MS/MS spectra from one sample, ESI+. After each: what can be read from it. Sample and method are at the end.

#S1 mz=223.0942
mz[83.0492] = 4 "C5H7O+"
mz[93.0702] = 5 "C7H9+"
mz[95.0493] = 7 "C6H7O+"
mz[95.0856] = 5 "C7H11+"
mz[105.0335] = 6 "C7H5O+"
mz[105.0698] = 5 "C8H9+"
mz[107.0858] = 8 "C8H11+"
mz[109.0650] = 4 "C7H9O+"
mz[119.0858] = 8 "C9H11+"
mz[121.1014] = 6 "C9H13+"
mz[123.0805] = 5 "C8H11O+"
mz[131.0856] = 4 "C10H11+ loss of H5NaO4"
mz[133.1012] = 3
mz[135.0804] = 4 "C9H11O+ loss of CH5NaO3"
mz[135.1170] = 5
mz[137.0962] = 4 "C9H13O+ loss of CH3NaO3"
mz[145.1014] = 8
mz[147.0806] = 4 "C10H11O+ loss of H5NaO3"
mz[147.1168] = 4
mz[149.0230] = 6
mz[149.0964] = 4 "C10H13O+ loss of H3NaO3"
mz[159.1172] = 8
mz[163.0753] = 4 "C10H11O2+ loss of H5NaO2"
mz[163.1117] = 13
mz[165.0911] = 8 "C10H13O2+ loss of H3NaO2"
mz[177.1276] = 5
mz[205.1221] = 11
mz[223.0944] = 100 "C10H16NaO4+ (precursor)"
Interpretation: Ion C10H16NaO4+, likely [M+Na]+ of C10H16O4; structure open. Confidence 0.72. Elutes at 6.4 min.

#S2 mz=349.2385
mz[81.0702] = 11 "C6H9+"
mz[85.0649] = 6 "C5H9O+"
mz[87.0441] = 14 "C4H7O2+"
mz[89.0599] = 100
mz[93.0701] = 5 "C7H9+"
mz[99.0806] = 14 "C6H11O+"
mz[107.0856] = 6 "C8H11+"
mz[119.0861] = 5 "C9H11+"
mz[133.0861] = 68
mz[135.0810] = 4 "C9H11O+"
mz[143.1065] = 13 "C8H15O2+"
mz[145.1014] = 6 "C11H13+"
mz[151.0968] = 7 "C6H15O4+"
mz[177.1133] = 11
mz[183.1167] = 4 "C14H15+"
mz[203.1064] = 4 "C13H15O2+"
mz[229.1213] = 4
mz[231.1607] = 5
mz[235.1525] = 4
mz[239.1464] = 7
mz[271.1331] = 4
mz[285.1497] = 6
mz[289.1455] = 5
mz[303.1602] = 5
mz[313.1430] = 8
mz[313.1786] = 4
mz[331.1543] = 9
mz[331.1905] = 5
Interpretation: Tentative composition C21H33O4+. Confidence 0.72. Elutes at 5.7 min.

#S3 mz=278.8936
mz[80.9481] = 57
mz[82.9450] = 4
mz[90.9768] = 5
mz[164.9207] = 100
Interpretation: Reads as inorganic or metal-containing ion. Confidence 0.80. Elutes at 1.1 min.

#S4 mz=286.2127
mz[100.0757] = 6 "C5H10NO+"
mz[100.1120] = 34 "C6H14N+"
mz[111.0438] = 7 "C6H7O2+"
mz[128.0705] = 8 "C6H10NO2+"
mz[131.0493] = 10 "C9H7O+"
mz[142.1228] = 100 "C8H16NO+"
mz[159.1490] = 16 "C8H19N2O+"
mz[161.0957] = 6 "C11H13O+"
mz[163.0756] = 6
mz[177.0910] = 6
mz[194.0815] = 6
mz[205.0863] = 11
mz[209.1197] = 6
mz[210.1480] = 17
mz[222.1133] = 12
mz[223.0965] = 5
mz[223.1324] = 6
mz[228.1596] = 13 "C12H22NO3+ loss of C2H6N2"
mz[233.1171] = 14
mz[240.0869] = 6
mz[240.1238] = 8
mz[250.1095] = 7
mz[251.0920] = 12
mz[251.1279] = 10
mz[268.1174] = 17
mz[269.1023] = 15
mz[269.1863] = 65 "C14H25N2O3+ loss of NH3"
mz[286.2103] = 21 "C14H28N3O3+ (precursor)"
Interpretation: Ion C14H28N3O3+, likely [M+H]+ of C14H27N3O3; structure open. Confidence 0.83. Elutes at 3.4 min.

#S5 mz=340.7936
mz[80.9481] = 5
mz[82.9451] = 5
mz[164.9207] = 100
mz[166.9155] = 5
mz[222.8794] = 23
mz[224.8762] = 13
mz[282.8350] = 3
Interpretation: Reads as inorganic or metal-containing ion. Confidence 0.80. Elutes at 0.7 min.

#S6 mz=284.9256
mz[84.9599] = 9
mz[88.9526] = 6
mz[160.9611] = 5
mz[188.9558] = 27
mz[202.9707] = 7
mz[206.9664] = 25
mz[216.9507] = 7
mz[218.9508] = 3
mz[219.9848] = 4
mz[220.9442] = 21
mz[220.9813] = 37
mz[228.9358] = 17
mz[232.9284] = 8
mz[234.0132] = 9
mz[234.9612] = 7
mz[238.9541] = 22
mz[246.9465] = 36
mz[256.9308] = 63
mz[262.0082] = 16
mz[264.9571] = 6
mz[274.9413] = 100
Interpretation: Reads as inorganic or metal-containing ion. Confidence 0.80. Elutes at 0.6 min.

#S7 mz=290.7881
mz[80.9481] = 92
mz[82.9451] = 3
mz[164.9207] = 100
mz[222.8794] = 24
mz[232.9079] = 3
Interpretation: Reads as inorganic or metal-containing ion. Confidence 0.80. Elutes at 0.7 min.

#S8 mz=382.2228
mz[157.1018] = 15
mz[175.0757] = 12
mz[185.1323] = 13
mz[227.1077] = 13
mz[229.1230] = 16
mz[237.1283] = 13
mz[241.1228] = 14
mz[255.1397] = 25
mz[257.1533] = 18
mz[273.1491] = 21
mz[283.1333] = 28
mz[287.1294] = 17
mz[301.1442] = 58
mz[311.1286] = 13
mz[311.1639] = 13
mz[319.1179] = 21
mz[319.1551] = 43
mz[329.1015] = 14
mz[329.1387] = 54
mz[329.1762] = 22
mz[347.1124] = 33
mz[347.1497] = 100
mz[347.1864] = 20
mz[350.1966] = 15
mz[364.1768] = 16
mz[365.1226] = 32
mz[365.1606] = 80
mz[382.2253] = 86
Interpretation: Losses from the precursor: CH4O to 350.1966, H2O + NH3 to 347.1864. Fragments with one fitting formula: 157.1018 C12H13+. No formula scored well. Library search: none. Elutes at 5.2 min.

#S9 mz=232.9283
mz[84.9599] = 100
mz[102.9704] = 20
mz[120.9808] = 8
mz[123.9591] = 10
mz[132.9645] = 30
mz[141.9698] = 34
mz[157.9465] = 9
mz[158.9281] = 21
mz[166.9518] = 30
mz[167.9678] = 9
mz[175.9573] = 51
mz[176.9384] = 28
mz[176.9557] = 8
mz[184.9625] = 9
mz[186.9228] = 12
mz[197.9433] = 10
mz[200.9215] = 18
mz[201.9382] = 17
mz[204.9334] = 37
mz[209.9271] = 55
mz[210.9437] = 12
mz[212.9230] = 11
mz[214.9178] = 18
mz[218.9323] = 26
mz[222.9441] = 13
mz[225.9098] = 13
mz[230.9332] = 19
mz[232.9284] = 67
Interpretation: Reads as inorganic or metal-containing ion. Confidence 0.80. Elutes at 0.6 min.

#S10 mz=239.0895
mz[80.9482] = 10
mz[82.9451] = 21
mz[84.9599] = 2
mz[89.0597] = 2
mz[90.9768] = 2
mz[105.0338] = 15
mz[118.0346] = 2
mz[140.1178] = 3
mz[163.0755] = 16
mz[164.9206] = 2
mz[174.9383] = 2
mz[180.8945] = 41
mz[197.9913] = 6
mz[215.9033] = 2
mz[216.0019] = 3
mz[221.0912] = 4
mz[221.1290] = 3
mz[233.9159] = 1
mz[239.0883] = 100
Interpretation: Composition C10H16NaO5+; not identified further. This ion alone may not settle the call. Elutes at 1.0 min.

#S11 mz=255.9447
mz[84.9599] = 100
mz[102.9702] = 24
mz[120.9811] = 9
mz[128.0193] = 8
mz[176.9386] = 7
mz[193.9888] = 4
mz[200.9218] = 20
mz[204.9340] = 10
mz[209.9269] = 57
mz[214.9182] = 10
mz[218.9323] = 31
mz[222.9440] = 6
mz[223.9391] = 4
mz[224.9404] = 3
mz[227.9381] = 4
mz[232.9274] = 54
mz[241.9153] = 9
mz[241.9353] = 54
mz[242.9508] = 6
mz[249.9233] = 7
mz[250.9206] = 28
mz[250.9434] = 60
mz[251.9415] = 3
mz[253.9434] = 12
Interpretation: Reads as inorganic or metal-containing ion. Confidence 0.65. Elutes at 0.6 min.

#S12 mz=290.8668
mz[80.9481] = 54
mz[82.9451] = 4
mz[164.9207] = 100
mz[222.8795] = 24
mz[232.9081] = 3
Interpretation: Reads as inorganic or metal-containing ion. Confidence 0.80. Elutes at 0.8 min.

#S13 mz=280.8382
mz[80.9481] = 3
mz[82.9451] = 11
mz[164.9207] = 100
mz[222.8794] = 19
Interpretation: Reads as inorganic or metal-containing ion. Confidence 0.80. Elutes at 0.9 min.

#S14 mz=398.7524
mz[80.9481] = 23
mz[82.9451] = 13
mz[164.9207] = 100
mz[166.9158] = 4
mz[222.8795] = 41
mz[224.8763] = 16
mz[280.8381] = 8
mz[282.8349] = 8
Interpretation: Reads as inorganic or metal-containing ion. Confidence 0.80. Elutes at 0.7 min.

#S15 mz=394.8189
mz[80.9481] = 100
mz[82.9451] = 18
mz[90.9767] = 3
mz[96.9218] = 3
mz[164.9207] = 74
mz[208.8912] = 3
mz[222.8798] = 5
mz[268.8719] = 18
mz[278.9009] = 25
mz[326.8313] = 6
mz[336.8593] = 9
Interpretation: Reads as inorganic or metal-containing ion. Confidence 0.80. Elutes at 0.8 min.

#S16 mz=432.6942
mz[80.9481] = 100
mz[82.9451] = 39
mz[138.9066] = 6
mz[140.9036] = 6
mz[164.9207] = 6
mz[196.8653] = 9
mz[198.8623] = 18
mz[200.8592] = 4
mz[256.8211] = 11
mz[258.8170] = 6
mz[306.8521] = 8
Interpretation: Reads as inorganic or metal-containing ion. Confidence 0.80. Elutes at 0.7 min.

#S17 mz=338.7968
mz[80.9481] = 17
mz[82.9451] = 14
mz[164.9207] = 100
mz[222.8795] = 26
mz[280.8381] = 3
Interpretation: Reads as inorganic or metal-containing ion. Confidence 0.80. Elutes at 0.8 min.

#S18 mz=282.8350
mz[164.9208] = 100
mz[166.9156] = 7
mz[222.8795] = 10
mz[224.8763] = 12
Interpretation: Reads as inorganic or metal-containing ion. Confidence 0.80. Elutes at 0.8 min.

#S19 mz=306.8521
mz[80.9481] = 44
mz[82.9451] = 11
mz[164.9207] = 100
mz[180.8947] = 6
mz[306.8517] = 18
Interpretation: Reads as inorganic or metal-containing ion. Confidence 0.80. Elutes at 1.0 min.

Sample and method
Source given for the study: environmental samples
Acquired on: Q Exactive
Material: reef water dissolved organic matter
Setting: coral reef
Project: Moorea2021 Diel PearlJam Recharge
Keywords: Coral reefs, DOM
